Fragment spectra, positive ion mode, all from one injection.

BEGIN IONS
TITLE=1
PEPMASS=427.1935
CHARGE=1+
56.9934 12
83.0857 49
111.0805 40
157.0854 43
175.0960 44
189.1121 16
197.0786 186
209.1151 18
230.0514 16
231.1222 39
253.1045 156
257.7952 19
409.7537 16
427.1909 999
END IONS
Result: Low-mass fragments fit 111.0805 C7H11O+, 83.0857 C6H11+. Formula: undetermined. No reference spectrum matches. Retention time: 243 s.

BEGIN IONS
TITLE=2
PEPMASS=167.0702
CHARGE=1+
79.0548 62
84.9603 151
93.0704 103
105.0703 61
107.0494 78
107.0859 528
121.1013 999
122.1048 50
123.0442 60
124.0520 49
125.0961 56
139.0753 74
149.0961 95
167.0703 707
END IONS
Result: Ion C9H11O3+, likely [M+H]+ of C9H10O3; structure open. Retention time: 245 s.

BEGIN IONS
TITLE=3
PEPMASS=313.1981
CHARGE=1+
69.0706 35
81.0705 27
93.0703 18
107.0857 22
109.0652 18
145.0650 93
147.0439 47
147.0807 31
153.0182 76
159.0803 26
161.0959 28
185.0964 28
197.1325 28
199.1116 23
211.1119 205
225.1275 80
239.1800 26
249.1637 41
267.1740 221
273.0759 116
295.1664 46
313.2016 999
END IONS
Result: Low-mass fragments fit 109.0652 C7H9O+, 107.0857 C8H11+, 93.0703 C7H9+, 81.0705 C6H9+, 69.0706 C5H9+. Formula: undetermined. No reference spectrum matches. Retention time: 246 s.

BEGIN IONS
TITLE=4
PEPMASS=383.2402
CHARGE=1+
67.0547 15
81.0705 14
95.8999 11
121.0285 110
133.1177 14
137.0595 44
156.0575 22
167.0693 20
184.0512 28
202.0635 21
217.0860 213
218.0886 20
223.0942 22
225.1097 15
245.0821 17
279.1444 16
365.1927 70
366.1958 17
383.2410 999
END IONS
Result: Low-mass fragments fit 81.0705 C6H9+, 67.0547 C5H7+. Formula: undetermined. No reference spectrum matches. Retention time: 246 s.

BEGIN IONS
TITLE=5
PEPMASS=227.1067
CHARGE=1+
79.0549 69 C6H7+
91.0547 198 C7H7+
97.1016 119
107.0496 74 C7H7O+
117.0700 362 C9H9+
121.0652 145 C8H9O+
125.0965 114
129.0703 109 C10H9+ (C5H6O2 lost)
131.0860 70 C10H11+ (C5H4O2 lost)
143.0854 118 C11H11+ (C4H4O2 lost)
145.1017 112 C11H13+ (C4H2O2 lost)
149.0596 327 C9H9O2+ (C6H6 lost)
151.0390 408
157.0652 76 C11H9O+ (C4H6O lost)
157.1015 109 C12H13+ (C3H2O2 lost)
167.0711 69
167.0865 84 C13H11+ (C2H4O2 lost)
171.0810 81 C12H11O+ (C3H4O lost)
171.1166 146 C13H15+ (C2O2 lost)
185.1327 100
209.1347 84
227.1071 999 C15H15O2+ (precursor)
END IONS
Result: Tentative composition C15H15O2+. Retention time: 246 s.
Possible structures for C15H14O2 [M+H]+ (probability): 4-[(1S)-1-phenylprop-2-enyl]benzene-1,3-diol, C=CC(c1ccccc1)c1ccc(O)cc1O, p=7%; 2-[(1S)-1-phenylprop-2-enyl]benzene-1,4-diol, C=CC(c1ccccc1)c1cc(O)ccc1O, p=4%; 4-[(1S)-1-phenylprop-2-enyl]benzene-1,2-diol, C=CC(c1ccccc1)c1ccc(O)c(O)c1, p=3%; none of these, p=86%

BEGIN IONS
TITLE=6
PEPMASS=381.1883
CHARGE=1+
50.0227 17
51.9537 24
70.9896 21
107.0855 50 C8H11+
121.1008 22 C9H13+
122.8319 25
123.0803 24 C8H11O+
133.1002 25
221.0794 24 C10H14NaO4+
223.0939 26 C10H16NaO4+
335.3963 26
363.1784 145 C18H28NaO6+ (H2O lost)
364.1772 25
381.1874 999 C18H30NaO7+ (precursor)
END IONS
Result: Tentative composition C18H30NaO7+. Retention time: 247 s.

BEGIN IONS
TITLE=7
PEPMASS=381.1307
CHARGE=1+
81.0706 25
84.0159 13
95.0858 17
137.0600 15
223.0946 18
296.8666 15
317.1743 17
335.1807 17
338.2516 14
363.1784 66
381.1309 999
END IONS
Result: Tentative composition C20H22NaO6+. Retention time: 248 s.

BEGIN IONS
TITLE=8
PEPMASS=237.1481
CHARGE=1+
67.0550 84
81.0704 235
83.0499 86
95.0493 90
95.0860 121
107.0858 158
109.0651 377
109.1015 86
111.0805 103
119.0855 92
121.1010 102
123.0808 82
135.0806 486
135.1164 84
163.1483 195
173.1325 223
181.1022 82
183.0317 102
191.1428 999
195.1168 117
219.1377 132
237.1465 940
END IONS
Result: Neutral losses: H2O to 219.1377, CH2O2 to 191.1428, CH2O2 + H2O to 173.1325, C2H2O3 to 163.1483. Low-mass fragments fit 173.1325 C13H17+, 163.1483 C12H19+, 135.0806 C9H11O+, 123.0808 C8H11O+, 121.1010 C9H13+, 119.0855 C9H11+, 111.0805 C7H11O+, 109.1015 C8H13+, 109.0651 C7H9O+, 107.0858 C8H11+, 95.0860 C7H11+, 95.0493 C6H7O+, 83.0499 C5H7O+, 81.0704 C6H9+. Formula: undetermined. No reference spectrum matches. Retention time: 250 s.

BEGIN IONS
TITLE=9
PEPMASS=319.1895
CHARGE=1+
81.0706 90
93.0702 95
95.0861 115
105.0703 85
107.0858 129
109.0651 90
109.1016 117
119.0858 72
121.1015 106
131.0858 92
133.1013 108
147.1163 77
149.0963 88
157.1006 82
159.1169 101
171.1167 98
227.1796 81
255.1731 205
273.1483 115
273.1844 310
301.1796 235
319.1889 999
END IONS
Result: Neutral losses: H2O to 301.1796, CH2O2 to 273.1844, C2H6O to 273.1483, CH2O2 + H2O to 255.1731. Low-mass fragments fit 171.1167 C13H15+, 159.1169 C12H15+, 149.0963 C10H13O+, 133.1013 C10H13+, 131.0858 C10H11+, 121.1015 C9H13+, 119.0858 C9H11+, 109.1016 C8H13+, 109.0651 C7H9O+, 107.0858 C8H11+, 105.0703 C8H9+, 95.0861 C7H11+, 93.0702 C7H9+, 81.0706 C6H9+. Formula: undetermined. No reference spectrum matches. Retention time: 250 s.

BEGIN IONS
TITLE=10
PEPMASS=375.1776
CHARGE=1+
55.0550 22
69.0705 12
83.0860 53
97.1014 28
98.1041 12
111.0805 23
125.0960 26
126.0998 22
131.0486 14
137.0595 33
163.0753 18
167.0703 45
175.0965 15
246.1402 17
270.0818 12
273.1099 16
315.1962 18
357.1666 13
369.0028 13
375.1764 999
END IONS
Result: Low-mass fragments fit 125.0960 C8H13O+, 111.0805 C7H11O+, 97.1014 C7H13+, 83.0860 C6H11+, 69.0705 C5H9+. Candidate ion formulas, none certain: C19H28NaO6+ (59% of fragment height). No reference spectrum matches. Retention time: 250 s.

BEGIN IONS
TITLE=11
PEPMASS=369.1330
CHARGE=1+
67.0550 401 C5H7+
69.0706 300 C5H9+
71.0862 307 C5H11+
81.0703 552 C6H9+
83.0860 281 C6H11+
93.0703 358 C7H9+
95.0862 271 C7H11+
99.0809 296 C6H11O+
107.0857 309 C8H11+
121.1015 273 C9H13+
137.0598 280 C8H9O2+
147.1165 263 C11H15+
151.1119 292 C10H15O+
165.1276 259
167.0705 546 C9H11O3+
181.0490 443
187.0755 262 C12H11O2+
277.0855 315
277.2164 499
309.1109 318
337.1068 999 C20H17O5+ (CH4O lost)
369.1306 310 C21H21O6+ (precursor)
END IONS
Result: Tentative composition C21H21O6+. Retention time: 250 s.

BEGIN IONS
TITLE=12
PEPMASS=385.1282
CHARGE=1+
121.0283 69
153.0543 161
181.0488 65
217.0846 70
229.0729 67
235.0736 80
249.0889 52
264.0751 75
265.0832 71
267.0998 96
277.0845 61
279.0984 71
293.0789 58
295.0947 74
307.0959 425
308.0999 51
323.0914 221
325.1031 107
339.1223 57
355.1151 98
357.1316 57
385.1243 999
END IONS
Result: Low-mass fragments fit 121.0283 C7H5O2+. Formula: undetermined. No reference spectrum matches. Retention time: 252 s.

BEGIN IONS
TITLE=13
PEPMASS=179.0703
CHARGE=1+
55.0187 74 C3H3O+
56.9655 49
81.0703 58 C6H9+ (C4H2O3 lost)
91.0547 181 C7H7+ (C3H4O3 lost)
105.0702 106 C8H9+ (C2H2O3 lost)
119.0493 516 C8H7O+ (C2H4O2 lost)
119.0856 81
133.0646 68 C9H9O+ (CH2O2 lost)
133.1011 114
137.0598 94 C8H9O2+ (C2H2O lost)
147.0440 999 C9H7O2+ (CH4O lost)
148.0473 63
151.0750 64 C9H11O2+ (CO lost)
161.0595 131 C10H9O2+ (H2O lost)
161.0964 58
161.1325 47
179.0703 473 C10H11O3+ (precursor)
END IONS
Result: [M+H]+ of C10H10O3; probably Methyl 4-hydroxycinnamate, COC(=O)C=Cc1ccc(O)cc1 or a near isomer. Retention time: 252 s.
Possible structures for C10H10O3 [M+H]+ (probability): Methyl 4-hydroxycinnamate, COC(=O)C=Cc1ccc(O)cc1, p=39%; methyl (2E)-3-(3-hydroxyphenyl)acrylate, COC(=O)C=Cc1cccc(O)c1, p=4%; none of these, p=57%

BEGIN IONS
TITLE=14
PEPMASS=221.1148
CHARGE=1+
56.9656 97
71.0863 143 C5H11+
79.0548 148 C6H7+
81.0704 106 C6H9+
91.0546 121 C7H7+
93.0704 142 C7H9+
95.0859 118 C7H11+
99.0810 82 C6H11O+
105.0702 111 C8H9+
107.0859 369 C8H11+
119.0859 252 C9H11+
133.1013 98 C10H13+ (CH5NaO3 lost)
147.1167 127 C11H15+ (H3NaO3 lost)
161.0596 89
161.1328 211
175.1120 162
175.1479 329
199.0640 202
203.1067 216
203.1435 102
217.0750 271
221.1150 999 C11H18NaO3+ (precursor)
END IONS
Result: Tentative composition C11H18NaO3+. Retention time: 256 s.

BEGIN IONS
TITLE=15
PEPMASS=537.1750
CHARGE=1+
121.0286 285 C7H5O2+
137.0595 49 C8H9O2+
167.0695 118
245.0806 999 C14H13O4+
246.0844 69
339.1221 45
367.1183 59 C21H19O6+
399.1419 70
END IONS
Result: Ion C29H29O10+, likely [M+H]+ of C29H28O10; structure open. Retention time: 256 s.

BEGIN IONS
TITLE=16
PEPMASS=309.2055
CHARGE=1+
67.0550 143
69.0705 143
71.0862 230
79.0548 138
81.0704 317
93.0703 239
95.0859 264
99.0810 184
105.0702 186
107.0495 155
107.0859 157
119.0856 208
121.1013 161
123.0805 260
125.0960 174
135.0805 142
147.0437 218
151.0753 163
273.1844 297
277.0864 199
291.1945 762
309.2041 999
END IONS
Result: Neutral losses: 2 H2O to 273.1844. Low-mass fragments fit 135.0805 C9H11O+, 125.0960 C8H13O+, 123.0805 C8H11O+, 121.1013 C9H13+, 119.0856 C9H11+, 107.0859 C8H11+, 107.0495 C7H7O+, 105.0702 C8H9+, 99.0810 C6H11O+, 95.0859 C7H11+, 93.0703 C7H9+, 81.0704 C6H9+, 79.0548 C6H7+, 71.0862 C5H11+, 69.0705 C5H9+. Formula: undetermined. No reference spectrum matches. Retention time: 256 s.

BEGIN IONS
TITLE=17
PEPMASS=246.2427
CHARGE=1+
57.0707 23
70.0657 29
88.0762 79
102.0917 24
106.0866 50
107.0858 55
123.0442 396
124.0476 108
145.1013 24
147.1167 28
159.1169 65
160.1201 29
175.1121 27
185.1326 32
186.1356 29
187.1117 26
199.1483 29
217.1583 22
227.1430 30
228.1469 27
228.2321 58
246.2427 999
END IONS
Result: Composition C14H32NO2+; not identified further. Retention time: 257 s.

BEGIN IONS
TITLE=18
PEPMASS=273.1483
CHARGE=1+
95.0860 65 C7H11+
105.0703 80 C8H9+
107.0859 86 C8H11+
119.0493 71 C8H7O+
123.0442 918 C7H7O2+
131.0853 71 C10H11+
145.1010 103 C11H13+
147.0440 652 C9H7O2+
153.0182 999
157.1012 73 C12H13+
169.0132 83
171.0290 70
171.0804 100 C12H11O+
171.1171 76 C13H15+
185.1322 80 C14H17+ (C3H4O3 lost)
199.1482 94 C15H19+ (C2H2O3 lost)
209.1328 70 C16H17+ (CH2O2 + H2O lost)
227.1429 590 C16H19O+ (CH2O2 lost)
227.1765 69
228.1479 69
245.1534 281 C16H21O2+ (CO lost)
273.1484 586 C17H21O3+ (precursor)
END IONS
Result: Composition C17H21O3+; not identified further. Retention time: 258 s.

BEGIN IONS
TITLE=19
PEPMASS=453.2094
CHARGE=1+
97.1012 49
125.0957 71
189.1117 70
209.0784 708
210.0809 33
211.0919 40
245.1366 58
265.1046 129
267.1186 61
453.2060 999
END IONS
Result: Low-mass fragments fit 97.1012 C7H13+. Formula: undetermined. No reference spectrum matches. Retention time: 259 s.

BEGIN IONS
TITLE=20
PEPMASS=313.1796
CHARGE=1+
81.0705 25 C6H9+
95.0859 18 C7H11+
107.0858 21 C8H11+
109.0648 27 C7H9O+
145.0646 42 C10H9O+
147.0803 22 C10H11O+
159.0805 25 C11H11O+
171.1168 17 C13H15+
185.0955 38
197.1321 22 C15H17+
211.1122 30 C15H15O+
225.1271 31 C16H17O+ (C4H8O2 lost)
239.1794 29 C18H23+ (C2H2O3 lost)
249.1631 22
252.1506 198 C18H20O+•
253.1545 28
267.1740 200
268.1783 25
277.2155 17
285.1842 24
295.1684 37
313.1794 999 C20H25O3+ (precursor)
END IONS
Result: Composition C20H25O3+; not identified further. Retention time: 260 s.

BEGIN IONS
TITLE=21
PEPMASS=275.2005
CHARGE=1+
67.0550 116 C5H7+
81.0705 120 C6H9+
91.0548 131 C7H7+
93.0703 105 C7H9+
95.0859 114 C7H11+
105.0702 148 C8H9+
119.0858 159 C9H11+
131.0858 143 C10H11+
133.1011 143 C10H13+
145.1011 176 C11H13+
147.0805 93 C10H11O+
147.1167 145 C11H15+
159.1166 139 C12H15+
161.0961 100 C11H13O+
173.1320 103 C13H17+
187.1116 134 C13H15O+ (C5H12O lost)
215.1791 122 C16H23+ (C2H4O2 lost)
229.1590 102 C16H21O+ (C2H6O lost)
229.1946 109
239.1792 133 C18H23+ (2 H2O lost)
257.1896 247
275.2005 999 C18H27O2+ (precursor)
END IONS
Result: Composition C18H27O2+; not identified further. Retention time: 261 s.

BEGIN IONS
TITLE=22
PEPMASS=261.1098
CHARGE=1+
93.0705 49 C7H9+
95.0859 67 C7H11+
105.0704 61 C8H9+
107.0494 66 C7H7O+
107.0858 70 C8H11+
109.1013 52 C8H13+
119.0859 51 C9H11+
121.1012 50 C9H13+
123.0808 67 C8H11O+
133.1011 52 C10H13+
145.1011 81 C11H13+
157.1013 56 C12H13+
159.0804 58 C11H11O+
159.1166 106 C12H15+
173.1325 66
175.1114 62 C12H15O+ (CH3NaO3 lost)
197.1326 182
200.1195 50
215.1431 338
215.1776 91
243.1739 72
261.1099 999 C13H18NaO4+ (precursor)
END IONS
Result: Ion C13H18NaO4+, likely [M+Na]+ of C13H18O4; structure open. This scan alone may not settle the call. Retention time: 261 s.

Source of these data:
Acquired on: Q Exactive
Run details: run type: blank; method: C18 reverse phase, positive mode, Q Exactive
Study: ONR Primary - Stool and Plasma
Repository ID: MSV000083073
